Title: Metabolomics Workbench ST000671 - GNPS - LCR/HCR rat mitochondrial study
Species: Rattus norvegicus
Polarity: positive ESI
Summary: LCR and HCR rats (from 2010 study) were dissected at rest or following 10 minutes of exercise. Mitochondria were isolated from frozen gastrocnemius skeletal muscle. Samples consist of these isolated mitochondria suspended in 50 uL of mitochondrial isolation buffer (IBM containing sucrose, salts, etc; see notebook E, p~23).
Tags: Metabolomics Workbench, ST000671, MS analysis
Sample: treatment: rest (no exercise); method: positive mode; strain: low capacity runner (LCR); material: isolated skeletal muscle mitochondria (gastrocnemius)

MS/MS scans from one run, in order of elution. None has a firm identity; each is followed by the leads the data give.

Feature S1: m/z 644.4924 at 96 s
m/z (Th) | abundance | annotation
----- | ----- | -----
88.112 | 1 | 
89.060 | 2 | C4H9O2+
113.066 | 1 | 
133.088 | 4 | 
177.112 | 3 | C8H17O4+
221.136 | 2 | 
265.163 | 2 | C12H25O6+
288.071 | 2 | 
289.071 | 3 | 
353.215 | 1 | C16H33O8+
459.282 | 24 | C20H43O11+ loss of C12H27N
514.184 | 2 | 
515.200 | 1 | 
627.283 | 1 | 
627.315 | 4 | 
627.340 | 4 | 
627.469 | 7 | C32H67O11+ loss of NH3
627.507 | 1 | 
644.493 | 100 | precursor
Which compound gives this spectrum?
Likely formula C32H66O11 ([M+NH4]+, ion C32H70NO11+). Likely class: Organooxygen compounds. A better scan would help confirm this. Confidence 0.83.
Ranked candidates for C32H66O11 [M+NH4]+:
- CCCCCCCCCCCCOCCOCCOCCOCCOCCOCCOCCOCCOCCOCCO: 0.28
- something else: 0.72

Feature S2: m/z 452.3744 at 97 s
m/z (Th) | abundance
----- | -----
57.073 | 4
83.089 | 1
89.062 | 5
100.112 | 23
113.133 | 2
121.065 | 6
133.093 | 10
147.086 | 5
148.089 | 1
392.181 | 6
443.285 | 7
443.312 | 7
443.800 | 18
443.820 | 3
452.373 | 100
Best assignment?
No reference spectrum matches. Formula: undetermined. Fragments with one fitting formula: 113.133 C8H17+, 100.112 C6H14N+.

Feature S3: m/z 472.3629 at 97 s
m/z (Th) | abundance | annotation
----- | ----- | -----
89.063 | 2 | 
121.067 | 6 | 
133.085 | 5 | 
147.080 | 1 | 
163.109 | 1 | 
165.089 | 4 | 
177.113 | 1 | 
209.119 | 3 | 
233.195 | 1 | 
249.188 | 2 | 
261.223 | 2 | 
305.245 | 5 | 
315.180 | 35 | C16H27O6+ loss of C10H23N
343.188 | 2 | 
343.216 | 1 | 
349.278 | 2 | 
371.250 | 5 | 
399.270 | 3 | 
427.298 | 3 | 
455.335 | 54 | C26H47O6+ loss of NH3
463.819 | 2 | 
472.359 | 100 | precursor
What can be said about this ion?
Ion formula probably C26H50NO6+. The call may need more than this one scan. Confidence 0.54.

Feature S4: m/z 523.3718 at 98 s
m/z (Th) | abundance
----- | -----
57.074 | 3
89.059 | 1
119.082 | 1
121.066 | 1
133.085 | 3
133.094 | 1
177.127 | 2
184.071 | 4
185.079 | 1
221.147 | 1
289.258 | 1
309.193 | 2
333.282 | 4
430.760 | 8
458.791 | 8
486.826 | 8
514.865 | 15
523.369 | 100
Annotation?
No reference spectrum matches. Formula: undetermined. Fragments with one fitting formula: 121.066 C8H9O+, 89.059 C4H9O2+.

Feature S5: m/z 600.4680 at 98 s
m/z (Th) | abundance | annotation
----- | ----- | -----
89.062 | 4 | 
133.086 | 11 | C6H13O3+
175.100 | 1 | 
177.113 | 4 | C8H17O4+
327.199 | 1 | 
415.252 | 36 | C18H39O10+ loss of C12H27N
459.244 | 2 | 
471.167 | 1 | 
518.313 | 2 | 
540.290 | 1 | 
583.289 | 6 | 
583.357 | 2 | 
583.438 | 10 | C30H63O10+ loss of NH3
583.458 | 2 | 
600.466 | 100 | precursor
Best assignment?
[M+NH4]+ of C30H62O10; a weak lead is Polidocanol, CCCCCCCCCCCCOCCOCCOCCOCCOCCOCCOCCOCCOCCO or something close to it. Confidence 0.63.
Ranked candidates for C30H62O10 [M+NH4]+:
- Polidocanol, CCCCCCCCCCCCOCCOCCOCCOCCOCCOCCOCCOCCOCCO: 0.63
- CCCCCCCCCCC(C)OCCOCCOCCOCCOCCOCCOCCOCCOCCO (in silico): 0.03
- something else: 0.34

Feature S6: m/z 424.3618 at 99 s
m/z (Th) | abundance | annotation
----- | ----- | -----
57.071 | 2 | 
89.060 | 12 | 
133.085 | 37 | 
155.010 | 14 | 
177.112 | 8 | 
195.119 | 5 | 
239.147 | 92 | C10H23O6+ loss of C12H27N
407.254 | 46 | 
407.333 | 53 | C22H47O6+ loss of NH3
424.364 | 100 | precursor
Annotation?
Likely Laureth-5, CCCCCCCCCCCCOCCOCCOCCOCCOCCO or a close isomer (C22H46O6, [M+NH4]+). Confidence 0.76.
Ranked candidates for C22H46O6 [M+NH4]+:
- Laureth-5, CCCCCCCCCCCCOCCOCCOCCOCCOCCO: 0.76
- CCCCCCCCCCC(C)OCCOCCOCCOCCOCCO: 0.04
- something else: 0.20

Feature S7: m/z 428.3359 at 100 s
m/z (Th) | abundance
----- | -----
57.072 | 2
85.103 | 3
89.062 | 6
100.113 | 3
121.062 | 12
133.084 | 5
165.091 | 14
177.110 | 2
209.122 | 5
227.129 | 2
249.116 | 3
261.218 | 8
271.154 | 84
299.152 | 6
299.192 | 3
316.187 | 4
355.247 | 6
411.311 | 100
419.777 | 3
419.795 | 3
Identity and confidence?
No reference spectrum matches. Ranked ion formulas (unconfirmed): C24H46NO5+ (score 0.89, explains 49%). If right, neutral C24H42O5, [M+NH4]+. Under C24H46NO5+: peaks explained: 411.311 C24H43O5+, 355.247 C20H35O5+, 271.154 C14H23O5+, 165.091 C10H13O2+. Neutral losses: NH3 to 411.311.

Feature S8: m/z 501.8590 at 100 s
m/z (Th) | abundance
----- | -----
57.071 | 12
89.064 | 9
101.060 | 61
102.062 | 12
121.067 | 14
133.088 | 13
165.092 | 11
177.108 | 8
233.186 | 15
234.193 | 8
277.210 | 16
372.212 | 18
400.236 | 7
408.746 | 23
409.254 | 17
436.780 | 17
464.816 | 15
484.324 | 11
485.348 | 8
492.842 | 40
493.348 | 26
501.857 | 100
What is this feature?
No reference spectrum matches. Formula: undetermined. Fragments with one fitting formula: 165.092 C10H13O2+, 101.060 C5H9O2+, 57.071 C4H9+.

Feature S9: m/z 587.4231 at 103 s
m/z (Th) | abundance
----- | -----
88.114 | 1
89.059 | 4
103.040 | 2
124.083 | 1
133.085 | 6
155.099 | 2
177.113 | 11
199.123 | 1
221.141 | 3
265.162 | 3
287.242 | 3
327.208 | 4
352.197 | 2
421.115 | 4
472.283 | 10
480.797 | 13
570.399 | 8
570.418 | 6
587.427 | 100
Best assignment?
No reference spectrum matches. Formula: undetermined. Neutral losses: NH3 to 570.399. Fragments with one fitting formula: 89.059 C4H9O2+.

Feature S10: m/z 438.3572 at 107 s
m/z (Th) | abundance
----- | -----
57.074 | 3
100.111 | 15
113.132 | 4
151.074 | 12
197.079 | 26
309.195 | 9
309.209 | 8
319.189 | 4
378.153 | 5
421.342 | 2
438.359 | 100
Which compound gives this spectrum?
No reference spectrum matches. Formula: undetermined. Fragments with one fitting formula: 113.132 C8H17+, 100.111 C6H14N+.

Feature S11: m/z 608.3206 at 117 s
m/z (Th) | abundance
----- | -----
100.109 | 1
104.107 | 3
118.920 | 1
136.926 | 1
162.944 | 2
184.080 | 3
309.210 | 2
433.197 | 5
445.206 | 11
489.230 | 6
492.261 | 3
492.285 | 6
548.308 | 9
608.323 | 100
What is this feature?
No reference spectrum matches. Ranked ion formulas (unconfirmed): C28H51NO11P+ (score 0.10, explains 88%). Fragments with one fitting formula: 104.107 C5H14NO+.

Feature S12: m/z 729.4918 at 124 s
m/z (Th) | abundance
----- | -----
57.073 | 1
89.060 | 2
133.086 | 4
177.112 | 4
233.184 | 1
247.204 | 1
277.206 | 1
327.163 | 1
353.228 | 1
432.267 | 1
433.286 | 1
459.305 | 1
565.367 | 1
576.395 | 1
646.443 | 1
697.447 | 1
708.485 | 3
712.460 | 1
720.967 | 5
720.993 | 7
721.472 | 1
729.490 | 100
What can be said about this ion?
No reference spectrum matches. Formula: undetermined. Fragments with one fitting formula: 89.060 C4H9O2+.

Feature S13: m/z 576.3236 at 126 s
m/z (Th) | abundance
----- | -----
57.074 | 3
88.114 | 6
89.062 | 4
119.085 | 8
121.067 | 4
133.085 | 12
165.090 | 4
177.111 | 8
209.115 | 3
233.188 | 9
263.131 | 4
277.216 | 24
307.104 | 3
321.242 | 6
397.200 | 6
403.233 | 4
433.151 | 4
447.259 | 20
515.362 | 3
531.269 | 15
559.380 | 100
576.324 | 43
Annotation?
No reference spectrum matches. Formula: undetermined. Neutral losses: C2H7N to 531.269. Fragments with one fitting formula: 119.085 C9H11+.

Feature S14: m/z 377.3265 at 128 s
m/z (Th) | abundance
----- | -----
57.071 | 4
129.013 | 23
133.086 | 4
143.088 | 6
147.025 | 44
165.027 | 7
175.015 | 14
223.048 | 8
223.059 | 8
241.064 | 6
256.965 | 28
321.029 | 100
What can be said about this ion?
Ion formula probably C21H45O5+. A better scan would help confirm this.

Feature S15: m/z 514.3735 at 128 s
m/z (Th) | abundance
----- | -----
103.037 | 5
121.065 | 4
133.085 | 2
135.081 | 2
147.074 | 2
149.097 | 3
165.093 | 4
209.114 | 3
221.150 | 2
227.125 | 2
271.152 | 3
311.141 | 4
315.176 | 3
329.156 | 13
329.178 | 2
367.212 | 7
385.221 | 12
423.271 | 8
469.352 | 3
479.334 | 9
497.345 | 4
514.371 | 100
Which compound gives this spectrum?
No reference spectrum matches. Formula: undetermined. Neutral losses: NH3 to 497.345, CH3NO to 469.352. Fragments with one fitting formula: 149.097 C10H13O+, 121.065 C8H9O+.
